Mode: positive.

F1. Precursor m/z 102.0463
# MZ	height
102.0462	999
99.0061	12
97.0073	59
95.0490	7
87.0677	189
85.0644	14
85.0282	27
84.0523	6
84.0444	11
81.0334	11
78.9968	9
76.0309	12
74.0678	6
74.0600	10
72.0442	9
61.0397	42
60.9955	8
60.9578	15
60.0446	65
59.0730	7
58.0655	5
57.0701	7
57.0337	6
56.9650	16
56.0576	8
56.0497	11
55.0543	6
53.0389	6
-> Unassigned. RT = 7.5 min

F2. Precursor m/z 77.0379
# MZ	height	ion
77.0385	370	C6H5+ precursor
53.0389	262
51.0232	999	C4H3+
50.0154	162	C4H2+•
-> Best ion formula, uncertain: C6H5+. RT = 7.5 min.
Possible structures for C6H6O [M+H-H2O]+ (probability): Phenol, Oc1ccccc1 55% | none of these 45%

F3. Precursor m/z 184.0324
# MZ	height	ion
184.0325	999	C4H7N3NaO4+ precursor
167.0060	697	C4H4N2NaO4+
166.1224	114
154.8007	55
152.0065	670	C3H3N3NaO3+
147.1150	63
141.9787	64
113.9634	57
92.0817	57
86.0963	97
83.0217	95
-> Tentatively methyl N-(carbamoylcarbamoyl)carbamate, COC(=O)NC(=O)NC(N)=O (C4H7N3O4, [M+Na]+). Class: Carboxylic acids and derivatives. RT = 7.4 min.
Possible structures for C4H7N3O4 [M+Na]+ (probability): methyl N-(carbamoylcarbamoyl)carbamate, COC(=O)NC(=O)NC(N)=O 55% | none of these 45%

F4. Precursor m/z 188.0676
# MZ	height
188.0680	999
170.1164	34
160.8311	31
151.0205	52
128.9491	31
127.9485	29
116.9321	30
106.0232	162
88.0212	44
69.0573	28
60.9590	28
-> Ion formula C9H11NNaO2+; adduct and structure open. This ion alone may not settle the call. RT = 7.5 min

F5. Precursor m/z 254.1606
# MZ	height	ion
254.1607	999	C11H20N5O2+ precursor
243.2166	20
237.1351	34	C11H17N4O2+
195.1125	400	C10H15N2O2+
194.1289	65	C10H16N3O+
172.8401	22
118.0860	50	C5H12NO2+
65.0575	17
60.0846	18
-> Tentatively Verpacamide A, NC(N)=NCCCC1NC(=O)C2CCCN2C1=O or a related isomer (C11H19N5O2, [M+H]+). Class: Carboxylic acids and derivatives. RT = 7.2 min.
Possible structures for C11H19N5O2 [M+H]+ (probability): Verpacamide A, NC(N)=NCCCC1NC(=O)C2CCCN2C1=O 57% | none of these 43%

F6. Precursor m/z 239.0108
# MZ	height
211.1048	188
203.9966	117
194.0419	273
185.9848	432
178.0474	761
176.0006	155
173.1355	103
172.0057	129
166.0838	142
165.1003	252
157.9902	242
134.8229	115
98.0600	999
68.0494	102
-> Unassigned. RT = 7.4 min

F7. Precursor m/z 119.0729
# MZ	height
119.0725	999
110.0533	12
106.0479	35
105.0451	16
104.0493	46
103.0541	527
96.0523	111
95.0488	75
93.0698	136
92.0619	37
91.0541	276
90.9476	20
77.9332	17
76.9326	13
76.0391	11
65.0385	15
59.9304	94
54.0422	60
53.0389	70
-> Low-mass fragments fit 104.0493 C7H6N+, 103.0541 C8H7+, 91.0541 C7H7+, 53.0389 C4H5+. RT = 7.5 min

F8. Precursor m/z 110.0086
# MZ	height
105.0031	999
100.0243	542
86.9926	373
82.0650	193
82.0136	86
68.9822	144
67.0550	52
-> Reads as magnesium adduct ion (MgC3H4NO2+). RT = 7.0 min

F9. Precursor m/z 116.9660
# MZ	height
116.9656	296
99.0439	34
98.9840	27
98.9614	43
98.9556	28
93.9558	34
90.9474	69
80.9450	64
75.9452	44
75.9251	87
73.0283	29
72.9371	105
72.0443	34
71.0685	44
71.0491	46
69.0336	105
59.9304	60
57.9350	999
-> Likely inorganic or metal-containing ion. RT = 7.0 min

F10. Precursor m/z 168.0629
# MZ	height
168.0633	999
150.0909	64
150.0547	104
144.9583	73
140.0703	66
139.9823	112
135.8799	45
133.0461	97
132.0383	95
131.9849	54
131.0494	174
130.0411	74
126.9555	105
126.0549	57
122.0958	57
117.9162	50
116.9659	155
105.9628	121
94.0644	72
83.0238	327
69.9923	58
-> Best ion formula, uncertain: C6H11NNaO3+. This ion alone may not settle the call. RT = 7.1 min

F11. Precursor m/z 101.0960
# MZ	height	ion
101.0960	222	C6H13O+ precursor
99.0034	35
90.9476	105
89.9507	21
88.9682	26
88.9526	24
83.0854	999	C6H11+
83.0491	43
73.0647	847	C4H9O+
73.0395	27
73.0284	53
72.9371	155
69.0335	87
67.0278	25
59.9407	36
59.9304	165
59.0494	264	C3H7O+
57.0701	71	C4H9+
56.9651	27
56.9424	55
55.9346	24
55.0545	730	C4H7+
55.0182	28
-> Likely formula C6H12O ([M+H]+, ion C6H13O+). RT = 7.0 min

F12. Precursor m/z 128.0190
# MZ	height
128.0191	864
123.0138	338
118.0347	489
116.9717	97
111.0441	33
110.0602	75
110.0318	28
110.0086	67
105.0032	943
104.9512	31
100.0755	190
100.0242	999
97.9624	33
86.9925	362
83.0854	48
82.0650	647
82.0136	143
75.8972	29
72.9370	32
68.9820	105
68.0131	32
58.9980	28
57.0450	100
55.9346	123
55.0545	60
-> Reads as magnesium adduct ion (MgC3H6NO3+). RT = 7.0 min

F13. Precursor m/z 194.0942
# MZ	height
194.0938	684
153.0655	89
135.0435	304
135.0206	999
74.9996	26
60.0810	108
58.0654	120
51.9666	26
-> Mass differences fit C3H9N to 135.0206. Low-mass fragments fit 60.0810 C3H10N+, 58.0654 C3H8N+. RT = 7.1 min

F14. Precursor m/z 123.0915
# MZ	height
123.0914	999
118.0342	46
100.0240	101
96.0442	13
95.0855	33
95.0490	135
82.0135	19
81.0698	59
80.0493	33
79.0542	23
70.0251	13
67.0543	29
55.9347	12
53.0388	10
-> Best ion formula, uncertain: C7H11N2+. May be an in-source fragment. RT = 7.1 min

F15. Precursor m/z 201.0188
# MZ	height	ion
201.0188	315	C5H11Cl2N2O2+ precursor
183.9922	145	C5H8Cl2NO2+
183.0016	42
159.0018	105
155.0137	590	C4H9Cl2N2+
150.0315	43	C5H9ClNO2+
149.0235	43
116.0703	448	C5H10NO2+
114.0548	424
104.0259	201	C4H7ClN+
70.0651	999	C4H8N+
69.0572	31
68.0495	39
-> Likely formula C5H10Cl2N2O2 ([M+H]+, ion C5H11Cl2N2O2+). Class: Carboxylic acids and derivatives. RT = 7.5 min.
Possible structures for C5H10Cl2N2O2 [M+H]+ (probability): 2-amino-5-(dichloroamino)pentanoic acid, NC(CCCN(Cl)Cl)C(=O)O 49% | O=C(O)C(CCCNCl)NCl (in silico) 6% | none of these 45%

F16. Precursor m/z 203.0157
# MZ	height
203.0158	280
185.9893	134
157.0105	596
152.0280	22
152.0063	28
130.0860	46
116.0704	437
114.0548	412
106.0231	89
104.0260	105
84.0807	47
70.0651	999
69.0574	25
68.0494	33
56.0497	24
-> Likely formula C5H10Cl2N2O2 ([M+H]+, ion C5H11Cl2N2O2+). Class: Carboxylic acids and derivatives. What was isolated is the M+2 isotope of that ion. RT = 7.5 min

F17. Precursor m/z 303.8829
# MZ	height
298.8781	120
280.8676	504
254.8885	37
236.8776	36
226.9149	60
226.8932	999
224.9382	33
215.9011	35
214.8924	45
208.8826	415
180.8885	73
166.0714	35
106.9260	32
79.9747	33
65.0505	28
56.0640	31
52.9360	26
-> Likely inorganic or metal-containing ion. RT = 7.0 min

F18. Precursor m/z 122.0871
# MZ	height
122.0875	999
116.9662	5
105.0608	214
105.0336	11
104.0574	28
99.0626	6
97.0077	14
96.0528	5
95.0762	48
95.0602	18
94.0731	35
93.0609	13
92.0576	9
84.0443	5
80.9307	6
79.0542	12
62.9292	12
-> Mass differences fit NH3 to 105.0608, HCN to 95.0762. RT = 7.5 min

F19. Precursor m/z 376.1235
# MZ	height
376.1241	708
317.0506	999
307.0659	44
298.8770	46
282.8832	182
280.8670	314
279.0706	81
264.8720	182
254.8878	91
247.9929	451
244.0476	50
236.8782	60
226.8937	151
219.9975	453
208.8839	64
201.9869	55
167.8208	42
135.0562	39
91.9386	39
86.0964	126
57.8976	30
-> Formula candidates: C12H24N3NaO7P+ (53% of fragment height). Mass differences fit C3H9N to 317.0506. Low-mass fragments fit 86.0964 C5H12N+. RT = 7.1 min

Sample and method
Source: Homo sapiens
Material: plasma
Method: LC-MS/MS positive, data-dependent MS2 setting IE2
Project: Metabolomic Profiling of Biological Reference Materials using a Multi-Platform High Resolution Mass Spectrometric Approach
